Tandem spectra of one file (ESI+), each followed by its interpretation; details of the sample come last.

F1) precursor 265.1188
strong (>30%): 57.071 [C4H9+] 67.055 [C5H7+] 69.070 [C5H9+] 81.070 [C6H9+] 91.055 [C7H7+] 93.070 [C7H9+] 95.086 [C7H11+] 105.070 [C8H9+] 106.074 109.101 [C8H13+] 117.071 [C9H9+] 121.101 [C9H13+] 192.089 [C10H12N2O2+•] 206.104 [C11H14N2O2+•] 234.135
medium (5-30%): 57.034 [C3H5O+] 110.891 241.987
Assignment: Tentative composition C13H17N2O4+. It comes off at 519 s.

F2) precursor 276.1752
strong (>30%): 216.093 [C17H12+•] 276.174 [C20H22N+ (precursor)]
medium (5-30%): 58.066 [C3H8N+ dimethyliminium] 84.081 [C5H10N+] 115.055 [C9H7+] 153.070 [C12H9+] 191.085 [C15H11+] 203.086 [C16H11+ from *C=C1c2ccccc2C=Cc2ccccc21] 205.101 [C16H13+ from *C=C1c2ccccc2C=Cc2ccccc21] 215.085 229.101 231.117 [C18H15+]
weak (<5%): 91.054 [C7H7+ benzyl/tropylium] 117.070 [C9H9+] 136.848 202.077 204.093 [C16H12+•] 233.133 [C18H17+]
Assignment: [M+H]+ of C20H21N, probably cyclobenzaprine, CN(C)CCC=C1c2ccccc2C=Cc2ccccc21. Likely class: Dibenzocycloheptenes. It comes off at 519 s.
Ranked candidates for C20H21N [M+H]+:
- 76% cyclobenzaprine, CN(C)CCC=C1c2ccccc2C=Cc2ccccc21
- 24% not listed

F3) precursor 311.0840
strong (>30%): 108.045 [C6H6NO+] 156.011 [C6H6NO2S+] 156.077 [C6H10N3O2+] 311.080 [C12H15N4O4S+ (precursor)]
medium (5-30%): 55.055 [C4H7+] 57.071 [C4H9+] 65.039 [C5H5+] 68.050 [C4H6N+] 69.070 [C5H9+] 92.050 [C6H6N+] 110.060 [C6H8NO+] 127.050 [C5H7N2O2+] 173.058 218.023 [C6H8N3O4S+] 239.089 245.103 [C12H13N4O2+] 283.078 294.285
Assignment: Likely Sulfadimethoxine, COc1cc(NS(=O)(=O)c2ccc(N)cc2)nc(OC)n1 or a close isomer (C12H14N4O4S, [M+H]+). It comes off at 519 s.
Ranked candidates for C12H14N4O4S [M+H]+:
- 36% Sulfadimethoxine, COc1cc(NS(=O)(=O)c2ccc(N)cc2)nc(OC)n1
- 11% Sulfadoxine, COc1ncnc(NS(=O)(=O)c2ccc(N)cc2)c1OC
- 4% sulphamoprine, COc1cc(OC)nc(NS(=O)(=O)c2ccc(N)cc2)n1
- 49% not listed

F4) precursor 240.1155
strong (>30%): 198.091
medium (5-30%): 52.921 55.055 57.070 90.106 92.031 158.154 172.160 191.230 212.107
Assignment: Tentative composition C13H19ClNO+. A better scan would help confirm this. It comes off at 519 s.

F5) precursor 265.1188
strong (>30%): 55.055 [C4H7+] 57.071 [C4H9+] 67.055 [C5H7+] 69.070 [C5H9+] 79.055 [C6H7+] 81.071 [C6H9+] 91.055 [C7H7+] 92.058 93.070 [C7H9+] 95.086 [C7H11+] 97.065 [C6H9O+] 105.070 [C8H9+] 117.070 [C9H9+] 118.073 121.101 [C9H13+] 192.089 [C10H12N2O2+•] 207.102 [C12H15O3+] 234.136
Assignment: Tentative composition C13H17N2O4+. A better scan would help confirm this. It comes off at 519 s.

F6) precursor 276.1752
strong (>30%): 215.085 216.093 [C17H12+•] 276.174 [C20H22N+ (precursor)]
medium (5-30%): 58.066 [C3H8N+ dimethyliminium] 84.081 [C5H10N+] 115.055 [C9H7+] 153.070 [C12H9+] 191.085 [C15H11+] 203.085 [C16H11+ from *C=C1c2ccccc2C=Cc2ccccc21] 204.092 205.101 [C16H13+ from *C=C1c2ccccc2C=Cc2ccccc21] 229.101 231.117 [C18H15+]
weak (<5%): 91.054 [C7H7+ benzyl/tropylium] 202.078 233.132 [C18H17+]
Assignment: [M+H]+ of C20H21N, probably cyclobenzaprine, CN(C)CCC=C1c2ccccc2C=Cc2ccccc21. Likely class: Dibenzocycloheptenes. It comes off at 519 s.
Ranked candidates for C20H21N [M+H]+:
- 76% cyclobenzaprine, CN(C)CCC=C1c2ccccc2C=Cc2ccccc21
- 24% not listed

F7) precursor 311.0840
strong (>30%): 108.045 [C6H6NO+] 156.011 [C6H6NO2S+] 156.077 [C6H10N3O2+] 311.080 [C12H15N4O4S+ (precursor)]
medium (5-30%): 65.039 [C5H5+] 68.050 [C4H6N+] 69.071 [C5H9+] 92.050 [C6H6N+] 95.086 [C7H11+] 154.061 [C6H8N3O2+] 173.058 [C9H7N3O+•] 218.023 [C6H8N3O4S+] 239.089 245.103 [C12H13N4O2+] 283.079
weak (<5%): 81.070 [C6H9+] 155.069 211.058
Assignment: Tentatively Sulfadimethoxine, COc1cc(NS(=O)(=O)c2ccc(N)cc2)nc(OC)n1 or a related isomer (C12H14N4O4S, [M+H]+). It comes off at 520 s.
Ranked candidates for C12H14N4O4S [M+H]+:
- 44% Sulfadimethoxine, COc1cc(NS(=O)(=O)c2ccc(N)cc2)nc(OC)n1
- 16% Sulfadoxine, COc1ncnc(NS(=O)(=O)c2ccc(N)cc2)c1OC
- 7% sulphamoprine, COc1cc(OC)nc(NS(=O)(=O)c2ccc(N)cc2)n1
- 33% not listed

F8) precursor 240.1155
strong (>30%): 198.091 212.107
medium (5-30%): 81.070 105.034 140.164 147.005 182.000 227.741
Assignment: Tentative composition C13H19ClNO+. A better scan would help confirm this. It comes off at 520 s.

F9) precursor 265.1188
strong (>30%): 57.071 [C4H9+] 67.055 [C5H7+] 69.070 [C5H9+] 81.071 [C6H9+] 91.055 [C7H7+] 95.086 [C7H11+] 105.070 [C8H9+] 135.117 [C10H15+] 234.135
medium (5-30%): 106.074 107.086 [C8H11+] 119.086 [C9H11+] 121.102 [C9H13+] 139.075 [C8H11O2+] 173.132 192.088 215.902 247.131
Assignment: Tentative composition C13H17N2O4+. A better scan would help confirm this. It comes off at 520 s.

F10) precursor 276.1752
strong (>30%): 215.085 216.093 [C17H12+•] 276.174 [C20H22N+ (precursor)]
medium (5-30%): 58.066 [C3H8N+ dimethyliminium] 84.081 [C5H10N+] 115.054 [C9H7+] 153.070 [C12H9+] 191.085 [C15H11+] 203.086 [C16H11+ from *C=C1c2ccccc2C=Cc2ccccc21] 205.101 [C16H13+ from *C=C1c2ccccc2C=Cc2ccccc21] 231.117 [C18H15+]
weak (<5%): 62.930 128.049 [C9H6N+] 190.234 229.100
Assignment: [M+H]+ of C20H21N, probably cyclobenzaprine, CN(C)CCC=C1c2ccccc2C=Cc2ccccc21. Likely class: Dibenzocycloheptenes. It comes off at 520 s.
Ranked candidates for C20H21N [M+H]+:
- 76% cyclobenzaprine, CN(C)CCC=C1c2ccccc2C=Cc2ccccc21
- 24% not listed

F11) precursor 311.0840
strong (>30%): 108.045 [C6H6NO+] 156.077 [C6H10N3O2+] 311.080 [C12H15N4O4S+ (precursor)]
medium (5-30%): 57.071 [C4H9+] 65.039 [C5H5+] 68.050 [C4H6N+] 69.070 [C5H9+] 92.050 [C6H6N+] 156.011 [C6H6NO2S+] 211.059 [C8H9N3O4+•] 218.023 [C6H8N3O4S+] 239.091 [C10H13N3O4+•] 245.103 [C12H13N4O2+] 283.080
weak (<5%): 55.055 [C4H7+] 110.060 [C6H8NO+] 127.050 [C5H7N2O2+] 211.095
Assignment: Likely Sulfadimethoxine, COc1cc(NS(=O)(=O)c2ccc(N)cc2)nc(OC)n1 or a close isomer (C12H14N4O4S, [M+H]+). It comes off at 520 s.
Ranked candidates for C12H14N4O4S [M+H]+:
- 36% Sulfadimethoxine, COc1cc(NS(=O)(=O)c2ccc(N)cc2)nc(OC)n1
- 11% Sulfadoxine, COc1ncnc(NS(=O)(=O)c2ccc(N)cc2)c1OC
- 4% sulphamoprine, COc1cc(OC)nc(NS(=O)(=O)c2ccc(N)cc2)n1
- 49% not listed

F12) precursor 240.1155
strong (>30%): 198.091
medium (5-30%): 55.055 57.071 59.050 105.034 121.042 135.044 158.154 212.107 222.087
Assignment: Tentative composition C13H19ClNO+. A better scan would help confirm this. It comes off at 520 s.

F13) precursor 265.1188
strong (>30%): 55.055 [C4H7+] 57.071 [C4H9+] 67.055 [C5H7+] 69.071 [C5H9+] 81.071 [C6H9+] 91.055 [C7H7+] 93.070 [C7H9+] 95.049 [C6H7O+] 95.086 [C7H11+] 99.044 [C5H7O2+] 105.070 [C8H9+] 107.086 [C8H11+] 117.070 [C9H9+] 119.086 [C9H11+] 121.102 [C9H13+] 135.117 [C10H15+] 219.114 [C12H15N2O2+] 234.136
Assignment: Tentative composition C13H17N2O4+. A better scan would help confirm this. It comes off at 520 s.

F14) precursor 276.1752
strong (>30%): 216.093 [C17H12+•] 276.174 [C20H22N+ (precursor)]
medium (5-30%): 58.066 [C3H8N+ dimethyliminium] 84.081 [C5H10N+] 115.055 [C9H7+] 191.086 [C15H11+] 203.086 [C16H11+ from *C=C1c2ccccc2C=Cc2ccccc21] 205.101 [C16H13+ from *C=C1c2ccccc2C=Cc2ccccc21] 215.085 229.100 231.117 [C18H15+]
weak (<5%): 153.070 [C12H9+] 165.970 255.175
Assignment: [M+H]+ of C20H21N, probably cyclobenzaprine, CN(C)CCC=C1c2ccccc2C=Cc2ccccc21. Likely class: Dibenzocycloheptenes. It comes off at 521 s.
Ranked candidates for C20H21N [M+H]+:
- 76% cyclobenzaprine, CN(C)CCC=C1c2ccccc2C=Cc2ccccc21
- 24% not listed

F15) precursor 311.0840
strong (>30%): 108.045 [C6H6NO+] 156.012 [C6H6NO2S+] 156.077 [C6H10N3O2+] 311.080 [C12H15N4O4S+ (precursor)]
medium (5-30%): 57.071 [C4H9+] 65.039 [C5H5+] 68.050 [C4H6N+] 69.071 [C5H9+] 83.086 [C6H11+] 92.050 [C6H6N+] 95.086 [C7H11+] 110.060 [C6H8NO+] 127.050 [C5H7N2O2+] 154.061 [C6H8N3O2+] 173.059 [C9H7N3O+•] 239.089 245.103 [C12H13N4O2+] 283.079
Assignment: Likely Sulfadimethoxine, COc1cc(NS(=O)(=O)c2ccc(N)cc2)nc(OC)n1 or a close isomer (C12H14N4O4S, [M+H]+). It comes off at 521 s.
Ranked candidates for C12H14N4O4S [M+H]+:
- 36% Sulfadimethoxine, COc1cc(NS(=O)(=O)c2ccc(N)cc2)nc(OC)n1
- 11% Sulfadoxine, COc1ncnc(NS(=O)(=O)c2ccc(N)cc2)c1OC
- 4% sulphamoprine, COc1cc(OC)nc(NS(=O)(=O)c2ccc(N)cc2)n1
- 49% not listed

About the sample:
MS platform: Q Exactive Plus
Study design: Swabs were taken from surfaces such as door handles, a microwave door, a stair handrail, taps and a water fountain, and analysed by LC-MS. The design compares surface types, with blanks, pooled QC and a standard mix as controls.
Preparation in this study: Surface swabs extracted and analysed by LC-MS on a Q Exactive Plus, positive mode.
Sample: method: positive mode, Q Exactive Plus; run type: standard
Dataset: 06242021-swab-project- -run-by
